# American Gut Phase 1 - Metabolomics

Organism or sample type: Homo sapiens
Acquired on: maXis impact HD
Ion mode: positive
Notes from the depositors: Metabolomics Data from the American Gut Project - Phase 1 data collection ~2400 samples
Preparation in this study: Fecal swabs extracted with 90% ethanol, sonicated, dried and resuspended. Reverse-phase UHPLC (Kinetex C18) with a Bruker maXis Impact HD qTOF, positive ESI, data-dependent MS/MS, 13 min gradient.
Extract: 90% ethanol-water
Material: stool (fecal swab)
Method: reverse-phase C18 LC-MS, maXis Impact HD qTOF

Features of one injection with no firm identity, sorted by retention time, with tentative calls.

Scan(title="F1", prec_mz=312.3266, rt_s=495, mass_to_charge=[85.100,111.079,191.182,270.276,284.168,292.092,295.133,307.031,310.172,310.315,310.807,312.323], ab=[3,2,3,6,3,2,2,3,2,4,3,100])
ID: Tentative composition C20H42NO+. A better scan would help confirm this.

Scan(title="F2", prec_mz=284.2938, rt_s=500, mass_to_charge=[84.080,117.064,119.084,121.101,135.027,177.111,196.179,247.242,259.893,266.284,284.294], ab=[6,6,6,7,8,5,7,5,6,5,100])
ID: Tentative composition C18H38NO+.

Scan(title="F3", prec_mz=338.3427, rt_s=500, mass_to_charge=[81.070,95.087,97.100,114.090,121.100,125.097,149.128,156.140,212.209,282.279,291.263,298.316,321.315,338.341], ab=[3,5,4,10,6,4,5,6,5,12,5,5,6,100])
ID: Tentative composition C22H44NO+.

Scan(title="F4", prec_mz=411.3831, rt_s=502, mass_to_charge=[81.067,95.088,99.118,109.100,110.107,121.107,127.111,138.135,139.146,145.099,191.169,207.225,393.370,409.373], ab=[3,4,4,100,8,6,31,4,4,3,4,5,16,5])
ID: Tentative composition C26H51O3+. A better scan would help confirm this.
Peaks: m/z 109.100 C8H13+ | m/z 127.111 C8H15O+ | m/z 393.370 C26H49O2+ (loss of H2O)

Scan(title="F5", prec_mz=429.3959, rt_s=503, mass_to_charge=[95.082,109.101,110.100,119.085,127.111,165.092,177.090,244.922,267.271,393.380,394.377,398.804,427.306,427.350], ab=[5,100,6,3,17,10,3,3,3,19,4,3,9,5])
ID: The ion is C26H53O4+. A better scan would help confirm this.
Peaks: m/z 109.101 C8H13+ | m/z 127.111 C8H15O+

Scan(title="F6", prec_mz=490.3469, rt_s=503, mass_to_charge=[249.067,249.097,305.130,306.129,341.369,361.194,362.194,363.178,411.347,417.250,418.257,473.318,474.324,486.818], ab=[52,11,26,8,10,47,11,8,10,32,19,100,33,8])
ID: Mass differences fit NH3 to 473.318. No formula scored well. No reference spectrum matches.

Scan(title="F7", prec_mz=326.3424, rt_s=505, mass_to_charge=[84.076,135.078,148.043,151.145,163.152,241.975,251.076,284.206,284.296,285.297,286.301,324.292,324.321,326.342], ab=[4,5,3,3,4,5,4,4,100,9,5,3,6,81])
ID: The ion is C21H44NO+. A better scan would help confirm this.

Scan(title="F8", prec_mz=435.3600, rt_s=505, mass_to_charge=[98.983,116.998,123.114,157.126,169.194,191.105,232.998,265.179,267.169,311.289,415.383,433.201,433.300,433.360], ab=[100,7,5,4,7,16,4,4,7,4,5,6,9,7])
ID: Tentatively Tris(2-ethylhexyl)phosphate, CCCCC(CC)COP(=O)(OCC(CC)CCCC)OCC(CC)CCCC or a related isomer (C24H51O4P, [M+H]+).
Candidates for C24H51O4P [M+H]+, with the chance of each: Tris(2-ethylhexyl)phosphate, CCCCC(CC)COP(=O)(OCC(CC)CCCC)OCC(CC)CCCC: 0.34 | didodecyl hydrogen phosphate, CCCCCCCCCCCCOP(=O)(O)OCCCCCCCCCCCC: 0.09 | trioctyl phosphate, CCCCCCCCOP(=O)(OCCCCCCCC)OCCCCCCCC: 0.05 | something else: 0.52
Peaks: m/z 98.983 H4O4P+ | m/z 169.194 C12H25+

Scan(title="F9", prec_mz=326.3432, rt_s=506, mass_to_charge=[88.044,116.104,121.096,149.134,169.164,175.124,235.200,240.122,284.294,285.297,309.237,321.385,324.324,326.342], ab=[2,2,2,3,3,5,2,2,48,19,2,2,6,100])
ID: Tentative composition C21H44NO+.
Candidates for C21H43NO [M+H]+, with the chance of each: N-propyloctadecanamide, CCCCCCCCCCCCCCCCCC(=O)NCCC: 0.12 | something else: 0.88
Peaks: m/z 284.294 C18H38NO+ (loss of C3H6) | m/z 326.342 C21H44NO+ (precursor)

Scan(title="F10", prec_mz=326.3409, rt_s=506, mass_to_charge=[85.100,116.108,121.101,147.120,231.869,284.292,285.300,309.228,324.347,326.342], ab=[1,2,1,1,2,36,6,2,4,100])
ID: Ion C21H44NO+, likely [M+H]+ of C21H43NO; structure open.
Candidates for C21H43NO [M+H]+, with the chance of each: N-propan-2-yloctadecanamide, CCCCCCCCCCCCCCCCCC(=O)NC(C)C: 0.43 | something else: 0.57
Peaks: m/z 284.292 C18H38NO+ (loss of C3H6) | m/z 326.342 C21H44NO+ (precursor)

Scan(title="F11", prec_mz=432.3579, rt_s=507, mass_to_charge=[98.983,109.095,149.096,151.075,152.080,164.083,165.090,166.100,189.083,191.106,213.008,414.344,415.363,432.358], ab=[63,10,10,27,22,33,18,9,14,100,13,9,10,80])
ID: By mass alone: 149.096 C10H13O+. No formula scored well. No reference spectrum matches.

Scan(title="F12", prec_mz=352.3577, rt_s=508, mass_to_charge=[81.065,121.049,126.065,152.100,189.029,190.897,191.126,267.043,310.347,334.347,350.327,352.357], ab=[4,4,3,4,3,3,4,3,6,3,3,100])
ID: Tentative composition C23H46NO+.

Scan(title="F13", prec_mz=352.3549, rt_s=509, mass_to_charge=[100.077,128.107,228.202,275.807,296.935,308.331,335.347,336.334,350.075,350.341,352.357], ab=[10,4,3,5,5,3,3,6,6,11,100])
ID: Tentative composition C23H46NO+. A better scan would help confirm this.

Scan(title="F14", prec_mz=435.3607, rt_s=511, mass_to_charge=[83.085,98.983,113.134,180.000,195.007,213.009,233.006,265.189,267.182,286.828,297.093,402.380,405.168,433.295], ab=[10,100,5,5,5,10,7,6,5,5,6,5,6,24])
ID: [M+H]+ of C24H51O4P; best candidate, uncertain: Tris(2-ethylhexyl)phosphate, CCCCC(CC)COP(=O)(OCC(CC)CCCC)OCC(CC)CCCC.
Candidates for C24H51O4P [M+H]+, with the chance of each: Tris(2-ethylhexyl)phosphate, CCCCC(CC)COP(=O)(OCC(CC)CCCC)OCC(CC)CCCC: 0.62 | dodecyl dihexyl phosphate, CCCCCCCCCCCCOP(=O)(OCCCCCC)OCCCCCC: 0.08 | trioctyl phosphate, CCCCCCCCOP(=O)(OCCCCCCCC)OCCCCCCCC: 0.06 | didodecyl hydrogen phosphate, CCCCCCCCCCCCOP(=O)(O)OCCCCCCCCCCCC: 0.03 | something else: 0.21
Peaks: m/z 83.085 C6H11+ | m/z 98.983 H4O4P+

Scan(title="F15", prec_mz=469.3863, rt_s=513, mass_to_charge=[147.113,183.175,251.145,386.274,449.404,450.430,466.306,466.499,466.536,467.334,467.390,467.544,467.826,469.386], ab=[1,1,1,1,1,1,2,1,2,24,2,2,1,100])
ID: Tentative composition C26H54NaO5+. Another ion of the same compound would help confirm this.

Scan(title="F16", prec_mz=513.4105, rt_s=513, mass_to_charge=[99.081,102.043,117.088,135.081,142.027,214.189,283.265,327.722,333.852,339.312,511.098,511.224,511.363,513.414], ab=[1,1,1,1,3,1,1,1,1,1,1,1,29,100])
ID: Tentative composition C28H58NaO6+. Another ion of the same compound would help confirm this.

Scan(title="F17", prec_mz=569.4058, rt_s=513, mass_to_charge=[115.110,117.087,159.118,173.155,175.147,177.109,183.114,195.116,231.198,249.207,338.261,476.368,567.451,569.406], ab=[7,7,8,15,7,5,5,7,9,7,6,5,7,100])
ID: No formula scored well. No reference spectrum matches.

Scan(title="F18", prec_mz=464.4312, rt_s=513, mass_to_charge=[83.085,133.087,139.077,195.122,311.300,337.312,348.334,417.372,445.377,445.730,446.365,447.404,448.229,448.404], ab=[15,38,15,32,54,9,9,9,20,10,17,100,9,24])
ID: Ion C26H58NO5+, likely [M+NH4]+ of C26H54O5; structure open.

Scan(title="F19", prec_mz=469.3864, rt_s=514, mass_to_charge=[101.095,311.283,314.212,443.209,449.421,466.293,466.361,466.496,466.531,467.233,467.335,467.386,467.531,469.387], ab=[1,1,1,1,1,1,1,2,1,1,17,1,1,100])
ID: Tentative composition C26H54NaO5+. Another ion of the same compound would help confirm this.

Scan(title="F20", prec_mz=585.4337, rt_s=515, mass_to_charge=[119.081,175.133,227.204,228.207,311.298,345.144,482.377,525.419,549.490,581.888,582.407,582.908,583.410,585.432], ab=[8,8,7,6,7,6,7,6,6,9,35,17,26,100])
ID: Tentative composition C31H62NaO8+. A better scan would help confirm this.

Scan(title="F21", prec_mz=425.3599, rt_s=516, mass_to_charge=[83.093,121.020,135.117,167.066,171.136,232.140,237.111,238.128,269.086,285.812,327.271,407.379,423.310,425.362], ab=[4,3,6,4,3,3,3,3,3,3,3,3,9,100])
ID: Tentative composition C26H49O4+. A better scan would help confirm this.

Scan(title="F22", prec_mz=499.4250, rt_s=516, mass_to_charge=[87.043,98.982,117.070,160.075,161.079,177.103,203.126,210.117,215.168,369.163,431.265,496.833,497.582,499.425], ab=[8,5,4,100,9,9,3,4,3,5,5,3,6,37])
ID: [M+H]+ of C32H54N2O2; probably N-behenoyl-5-hydroxytryptamide, CCCCCCCCCCCCCCCCCCCCCC(=O)NCCc1c[nH]c2ccc(O)cc12 or a near isomer. Likely class: Indoles and derivatives.
Candidates for C32H54N2O2 [M+H]+, with the chance of each: N-behenoyl-5-hydroxytryptamide, CCCCCCCCCCCCCCCCCCCCCC(=O)NCCc1c[nH]c2ccc(O)cc12: 0.43 | CCCCCCCCCCCCCCCCCCCCCC(=O)NCCc1c[nH]c2cc(O)ccc12 (in silico): 0.03 | something else: 0.54
Peaks: m/z 87.043 C4H7O2+ | m/z 117.070 C9H9+ | m/z 160.075 C10H10NO+ | m/z 499.425 C32H55N2O2+ (precursor)

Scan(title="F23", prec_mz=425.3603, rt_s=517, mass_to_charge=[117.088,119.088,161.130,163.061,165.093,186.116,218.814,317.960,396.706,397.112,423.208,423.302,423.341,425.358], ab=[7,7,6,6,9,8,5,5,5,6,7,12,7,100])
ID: Tentative composition C26H49O4+. A better scan would help confirm this.

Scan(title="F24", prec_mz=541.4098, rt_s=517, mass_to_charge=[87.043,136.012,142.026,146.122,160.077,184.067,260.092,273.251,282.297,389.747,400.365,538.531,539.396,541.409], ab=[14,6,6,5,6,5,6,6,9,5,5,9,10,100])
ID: By mass alone: 87.043 C4H7O2+. No formula scored well. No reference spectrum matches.

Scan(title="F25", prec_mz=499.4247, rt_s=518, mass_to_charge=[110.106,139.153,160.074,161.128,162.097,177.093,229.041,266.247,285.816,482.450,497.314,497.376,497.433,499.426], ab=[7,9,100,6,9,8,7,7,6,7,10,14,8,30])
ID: Tentatively N-behenoyl-5-hydroxytryptamide, CCCCCCCCCCCCCCCCCCCCCC(=O)NCCc1c[nH]c2ccc(O)cc12 or a related isomer (C32H54N2O2, [M+H]+).
Candidates for C32H54N2O2 [M+H]+, with the chance of each: N-behenoyl-5-hydroxytryptamide, CCCCCCCCCCCCCCCCCCCCCC(=O)NCCc1c[nH]c2ccc(O)cc12: 0.41 | something else: 0.59
Peaks: m/z 160.074 C10H10NO+ | m/z 161.128 C7H17N2O2+ | m/z 266.247 C17H32NO+ | m/z 499.426 C32H55N2O2+ (precursor)

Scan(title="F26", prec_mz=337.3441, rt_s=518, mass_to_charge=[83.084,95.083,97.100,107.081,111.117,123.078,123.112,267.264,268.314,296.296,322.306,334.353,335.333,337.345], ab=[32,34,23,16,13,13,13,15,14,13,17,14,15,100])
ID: Tentative composition C23H45O+. A better scan would help confirm this.

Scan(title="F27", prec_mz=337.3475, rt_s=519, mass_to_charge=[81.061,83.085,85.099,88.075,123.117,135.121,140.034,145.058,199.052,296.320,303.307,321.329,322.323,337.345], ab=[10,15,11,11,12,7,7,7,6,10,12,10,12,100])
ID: Tentative composition C23H45O+. A better scan would help confirm this.

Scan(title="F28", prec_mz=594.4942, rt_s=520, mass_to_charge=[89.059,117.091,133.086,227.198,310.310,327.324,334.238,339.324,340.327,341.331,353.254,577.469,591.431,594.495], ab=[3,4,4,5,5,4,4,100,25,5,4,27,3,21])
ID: Ion C32H68NO8+, likely [M+NH4]+ of C32H64O8; structure open. Much of the strong signal is not assigned to this ion.

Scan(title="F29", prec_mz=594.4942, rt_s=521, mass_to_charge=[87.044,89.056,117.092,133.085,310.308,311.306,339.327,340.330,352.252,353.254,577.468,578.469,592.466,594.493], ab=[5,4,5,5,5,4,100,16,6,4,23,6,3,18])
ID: Ion C32H68NO8+, likely [M+NH4]+ of C32H64O8; structure open. Much of the strong signal is not assigned to this ion.
